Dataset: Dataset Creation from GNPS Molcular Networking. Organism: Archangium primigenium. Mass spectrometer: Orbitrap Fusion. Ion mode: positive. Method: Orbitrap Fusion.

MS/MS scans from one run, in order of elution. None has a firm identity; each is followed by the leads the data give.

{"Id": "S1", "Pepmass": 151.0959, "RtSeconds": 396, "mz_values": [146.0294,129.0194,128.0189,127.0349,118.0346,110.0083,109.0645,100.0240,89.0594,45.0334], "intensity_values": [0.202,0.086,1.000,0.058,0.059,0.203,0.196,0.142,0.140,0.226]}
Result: Ion formula probably C6H15O4+. May be an in-source fragment. Some main peaks are unassigned, so the spectrum may be mixed.

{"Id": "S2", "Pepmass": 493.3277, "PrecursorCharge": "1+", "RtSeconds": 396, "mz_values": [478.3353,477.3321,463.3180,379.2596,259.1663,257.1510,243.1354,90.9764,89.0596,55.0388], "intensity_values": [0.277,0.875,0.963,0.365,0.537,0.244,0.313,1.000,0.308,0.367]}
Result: Neutral losses: CH2O to 463.3180. Low-mass fragments fit 89.0596 C4H9O2+.

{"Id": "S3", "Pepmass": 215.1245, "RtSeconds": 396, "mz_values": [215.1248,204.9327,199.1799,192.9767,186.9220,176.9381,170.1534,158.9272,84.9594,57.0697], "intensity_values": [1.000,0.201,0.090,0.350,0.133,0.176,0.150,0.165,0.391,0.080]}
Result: Low-mass fragments fit 57.0697 C4H9+.

{"Id": "S4", "Pepmass": 237.1838, "PrecursorCharge": "1+", "RtSeconds": 398, "mz_values": [237.1847,219.1739,201.1630,121.1007,109.1009,107.9664,95.0852,90.9763,87.0438,59.0490], "intensity_values": [0.447,0.607,0.312,0.274,0.292,0.290,0.293,1.000,0.574,0.562], "label": ["C15H25O2+ precursor","C15H23O+","C15H21+","C9H13+","C8H13+","","C7H11+","","C4H7O2+","C3H7O+"]}
Result: C15H25O2+; most likely C15H24O2 as [M+H]+. No structure assigned. Estimated probability 0.96.

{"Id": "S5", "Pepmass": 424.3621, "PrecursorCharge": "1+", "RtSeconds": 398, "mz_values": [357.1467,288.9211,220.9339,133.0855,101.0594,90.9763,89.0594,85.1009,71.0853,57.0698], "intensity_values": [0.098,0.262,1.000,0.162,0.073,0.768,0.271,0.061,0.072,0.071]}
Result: Ion formula probably C22H50NO6+. Some main peaks are unassigned, so the spectrum may be mixed.

{"Id": "S6", "Pepmass": 352.3044, "PrecursorCharge": "1+", "RtSeconds": 398, "mz_values": [195.1221,133.0855,101.0593,90.9763,89.0594,87.0437,85.1009,71.0853,59.0490,57.0697], "intensity_values": [0.325,0.454,0.496,0.168,1.000,0.293,0.256,0.271,0.162,0.231], "label": ["C8H19O5+","","C5H9O2+","","","C4H7O2+","C6H13+","C5H11+","C3H7O+","C4H9+"]}
Result: Tentatively 2-[2-[2-(2-decoxyethoxy)ethoxy]ethoxy]ethanol, CCCCCCCCCCOCCOCCOCCOCCO or a related isomer (C18H38O5, [M+NH4]+). Estimated probability 0.51.

{"Id": "S7", "Pepmass": 308.2784, "PrecursorCharge": "1+", "RtSeconds": 399, "mz_values": [151.0961,133.0856,117.0906,101.0593,89.0594,85.1009,73.0282,71.0853,59.0490,57.0697], "intensity_values": [0.598,0.266,0.100,0.121,1.000,0.266,0.102,0.257,0.600,0.215], "label": ["C6H15O4+","","C6H13O2+","C5H9O2+","","C6H13+","C3H5O2+","C5H11+","C3H7O+","C4H9+"]}
Result: Tentatively 2-[2-(2-decoxyethoxy)ethoxy]ethanol, CCCCCCCCCCOCCOCCOCCO or a related isomer (C16H34O4, [M+NH4]+). Estimated probability 0.51.
Candidates for C16H34O4 [M+NH4]+, with the chance of each: 2-[2-(2-decoxyethoxy)ethoxy]ethanol, CCCCCCCCCCOCCOCCOCCO (14%) | not listed (86%)

{"Id": "S8", "Pepmass": 235.1686, "PrecursorCharge": "1+", "RtSeconds": 400, "mz_values": [219.1737,201.1631,161.1320,121.1008,109.1008,95.0852,90.9763,87.0437,59.0490,57.0697], "intensity_values": [0.664,0.324,0.391,0.337,0.335,0.365,1.000,0.640,0.623,0.330], "label": ["","","C12H17+","C9H13+","C8H13+","C7H11+","","C4H7O2+","C3H7O+","C4H9+"]}
Result: C15H23O2+; most likely C15H22O2 as [M+H]+. No structure assigned. Estimated probability 0.86.

{"Id": "S9", "Pepmass": 249.1087, "PrecursorCharge": "1+", "RtSeconds": 400, "mz_values": [249.1093,222.0607,221.0465,193.1221,161.0956,115.0749,84.9594,81.0697,69.0697,59.0490], "intensity_values": [1.000,0.266,0.288,0.278,0.648,0.471,0.276,0.283,0.268,0.680], "label": ["C12H18NaO4+ precursor","","","","C11H13O+","C6H11O2+","","C6H9+","C5H9+","C3H7O+"]}
Result: Ion formula probably C12H18NaO4+. Another ion of the same compound would help confirm this. Estimated probability 0.68.

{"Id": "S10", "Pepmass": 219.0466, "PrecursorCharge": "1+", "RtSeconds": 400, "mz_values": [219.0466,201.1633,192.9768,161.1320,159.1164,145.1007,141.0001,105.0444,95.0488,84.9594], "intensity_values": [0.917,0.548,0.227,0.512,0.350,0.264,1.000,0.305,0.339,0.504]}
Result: [M+H]+ of C12H10O2S: Diphenylsulfone, O=S(=O)(c1ccccc1)c1ccccc1.

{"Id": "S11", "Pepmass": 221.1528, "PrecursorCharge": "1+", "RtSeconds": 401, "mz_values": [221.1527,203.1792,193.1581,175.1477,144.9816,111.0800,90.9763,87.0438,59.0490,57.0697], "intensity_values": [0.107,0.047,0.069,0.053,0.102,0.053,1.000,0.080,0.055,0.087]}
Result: C14H21O2+; most likely C14H20O2 as [M+H]+. No structure assigned. Some main peaks are unassigned, so the spectrum may be mixed.

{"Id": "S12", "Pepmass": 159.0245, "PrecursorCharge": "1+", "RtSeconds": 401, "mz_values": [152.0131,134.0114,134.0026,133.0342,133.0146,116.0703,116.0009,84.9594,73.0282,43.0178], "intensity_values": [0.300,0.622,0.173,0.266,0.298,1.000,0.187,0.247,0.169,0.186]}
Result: Low-mass fragments fit 73.0282 C3H5O2+, 43.0178 C2H3O+.

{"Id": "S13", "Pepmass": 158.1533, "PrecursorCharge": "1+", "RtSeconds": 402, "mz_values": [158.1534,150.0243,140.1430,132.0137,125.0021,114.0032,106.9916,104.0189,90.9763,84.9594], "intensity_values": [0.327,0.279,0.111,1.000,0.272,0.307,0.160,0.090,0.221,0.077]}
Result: Ion formula probably C9H20NO+. The call may need more than this one scan. Some main peaks are unassigned, so the spectrum may be mixed.

{"Id": "S14", "Pepmass": 422.3822, "PrecursorCharge": "1+", "RtSeconds": 403, "mz_values": [227.1999,195.1222,133.0855,90.9764,89.0594,87.0438,85.1009,81.0696,71.0854,57.0697], "intensity_values": [1.000,0.912,0.660,0.988,0.803,0.372,0.320,0.310,0.466,0.422], "label": ["C14H27O2+","C8H19O5+","","","","C4H7O2+","C6H13+","C6H9+","C5H11+","C4H9+"]}
Result: Ion formula probably C23H52NO5+. The call may need more than this one scan. Estimated probability 0.74.

{"Id": "S15", "Pepmass": 312.1642, "RtSeconds": 403, "mz_values": [288.9279,266.9104,248.8997,239.1483,230.8894,216.9501,133.0855,90.9763,89.0594,73.0281], "intensity_values": [0.136,0.094,0.276,0.379,0.086,0.123,0.350,0.116,0.446,1.000], "label": ["","","","C10H23O6+","","","C6H13O3+","","C4H9O2+","C3H5O2+"]}
Result: C12H26NO8+; most likely C12H22O8 as [M+NH4]+. No structure assigned. Estimated probability 0.76.
Candidates for C12H22O8 [M+NH4]+, with the chance of each: O=COCCOCCOCCOCCOCCOC=O (in silico) (14%) | O=C(O)CCOCCOCCOCCOCCC(=O)O (7%) | not listed (79%)

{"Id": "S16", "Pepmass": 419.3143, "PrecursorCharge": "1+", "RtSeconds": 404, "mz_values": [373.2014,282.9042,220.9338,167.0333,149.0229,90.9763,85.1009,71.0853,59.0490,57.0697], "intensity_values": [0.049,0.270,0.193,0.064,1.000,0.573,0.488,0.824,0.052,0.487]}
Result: Low-mass fragments fit 85.1009 C6H13+, 71.0853 C5H11+, 59.0490 C3H7O+, 57.0697 C4H9+.

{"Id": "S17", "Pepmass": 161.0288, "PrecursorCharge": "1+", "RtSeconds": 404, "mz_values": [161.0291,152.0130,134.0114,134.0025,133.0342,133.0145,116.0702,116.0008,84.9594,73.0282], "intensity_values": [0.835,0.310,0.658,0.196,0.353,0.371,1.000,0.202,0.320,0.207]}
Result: Neutral losses: CO to 133.0342.

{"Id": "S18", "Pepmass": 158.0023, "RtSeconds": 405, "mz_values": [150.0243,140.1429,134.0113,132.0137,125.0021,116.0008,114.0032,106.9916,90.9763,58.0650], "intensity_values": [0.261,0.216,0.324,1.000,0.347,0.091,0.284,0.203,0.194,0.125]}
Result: Not annotated.

{"Id": "S19", "Pepmass": 337.2211, "RtSeconds": 405, "mz_values": [151.0960,133.0854,101.0594,90.0626,89.0594,87.0437,85.1009,71.0853,59.0490,57.0697], "intensity_values": [0.509,0.271,0.143,0.081,1.000,0.722,0.200,0.253,0.268,0.281], "label": ["C6H15O4+","C6H13O3+","C5H9O2+","","C4H9O2+","C4H7O2+","C6H13+","C5H11+","C3H7O+","C4H9+"]}
Result: C16H33O7+; most likely C16H32O7 as [M+H]+. No structure assigned. Estimated probability 0.88.

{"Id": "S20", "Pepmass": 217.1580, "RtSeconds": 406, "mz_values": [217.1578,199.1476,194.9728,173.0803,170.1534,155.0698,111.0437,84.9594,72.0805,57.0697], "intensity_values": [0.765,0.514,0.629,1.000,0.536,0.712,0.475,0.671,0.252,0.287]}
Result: Ion formula probably C15H21O+. A better scan would help confirm this.

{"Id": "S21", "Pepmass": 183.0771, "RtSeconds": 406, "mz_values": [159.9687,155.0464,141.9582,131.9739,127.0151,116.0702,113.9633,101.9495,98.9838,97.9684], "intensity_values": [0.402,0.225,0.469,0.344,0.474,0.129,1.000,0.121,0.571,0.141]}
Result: Ion formula probably C6H16O4P+. Some main peaks are unassigned, so the spectrum may be mixed.

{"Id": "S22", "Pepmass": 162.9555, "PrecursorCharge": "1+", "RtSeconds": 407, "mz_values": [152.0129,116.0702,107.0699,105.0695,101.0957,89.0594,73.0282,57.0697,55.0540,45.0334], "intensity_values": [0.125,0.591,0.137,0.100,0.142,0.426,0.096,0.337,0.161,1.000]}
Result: No annotation.

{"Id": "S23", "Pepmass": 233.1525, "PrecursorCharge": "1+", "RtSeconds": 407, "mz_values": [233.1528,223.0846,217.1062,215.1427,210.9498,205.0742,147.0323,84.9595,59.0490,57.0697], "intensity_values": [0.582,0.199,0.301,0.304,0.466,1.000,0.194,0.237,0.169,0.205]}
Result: Ion formula probably C15H21O2+.

{"Id": "S24", "Pepmass": 267.1430, "PrecursorCharge": "1+", "RtSeconds": 410, "mz_values": [221.9820,218.9830,200.9724,195.1221,133.0854,98.9837,89.0594,73.0281,69.0696,59.0489], "intensity_values": [0.070,0.444,0.100,0.200,0.167,0.171,0.312,1.000,0.066,0.061], "label": ["","","","C8H19O5+","C6H13O3+","","C4H9O2+","C3H5O2+","C5H9+","C3H7O+"]}
Result: C11H23O7+; most likely C11H22O7 as [M+H]+. No structure assigned. Estimated probability 0.78.

{"Id": "S25", "Pepmass": 219.1735, "PrecursorCharge": "1+", "RtSeconds": 410, "mz_values": [219.1737,201.1632,192.9768,161.1320,159.1162,145.1007,141.0000,105.0443,95.0488,84.9594], "intensity_values": [1.000,0.223,0.127,0.215,0.114,0.114,0.440,0.127,0.180,0.207], "label": ["C15H23O+ precursor","C15H21+","","C12H17+","C12H15+","C11H13+","","","C6H7O+",""]}
Result: Composition C15H23O+; not identified further. Estimated probability 1.00.

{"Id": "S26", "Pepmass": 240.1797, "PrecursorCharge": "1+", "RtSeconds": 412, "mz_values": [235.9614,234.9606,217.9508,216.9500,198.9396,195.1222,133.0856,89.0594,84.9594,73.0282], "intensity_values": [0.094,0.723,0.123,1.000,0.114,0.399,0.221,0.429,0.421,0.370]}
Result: C10H26NO5+; most likely C10H22O5 as [M+NH4]+. No structure assigned. Some main peaks are unassigned, so the spectrum may be mixed.

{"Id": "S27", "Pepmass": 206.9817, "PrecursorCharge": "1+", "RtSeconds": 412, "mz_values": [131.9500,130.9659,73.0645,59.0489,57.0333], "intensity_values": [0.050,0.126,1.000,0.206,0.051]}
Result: Not annotated.

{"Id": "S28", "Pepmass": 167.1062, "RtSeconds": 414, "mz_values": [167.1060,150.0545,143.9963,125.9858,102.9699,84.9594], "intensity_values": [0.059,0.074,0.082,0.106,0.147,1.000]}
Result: Ion formula probably C10H15O2+. Some main peaks are unassigned, so the spectrum may be mixed.

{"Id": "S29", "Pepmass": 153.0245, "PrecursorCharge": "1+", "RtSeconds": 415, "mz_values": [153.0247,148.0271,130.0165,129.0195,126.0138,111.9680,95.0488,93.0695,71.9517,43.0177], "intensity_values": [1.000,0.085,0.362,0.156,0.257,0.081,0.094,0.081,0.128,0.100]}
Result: Neutral losses: HCN to 126.0138.

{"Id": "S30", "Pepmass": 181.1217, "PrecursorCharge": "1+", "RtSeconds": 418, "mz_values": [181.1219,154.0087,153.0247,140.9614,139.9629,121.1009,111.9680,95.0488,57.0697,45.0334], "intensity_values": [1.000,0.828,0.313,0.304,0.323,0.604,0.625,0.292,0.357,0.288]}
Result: C11H17O2+; most likely C11H16O2 as [M+H]+. No structure assigned.
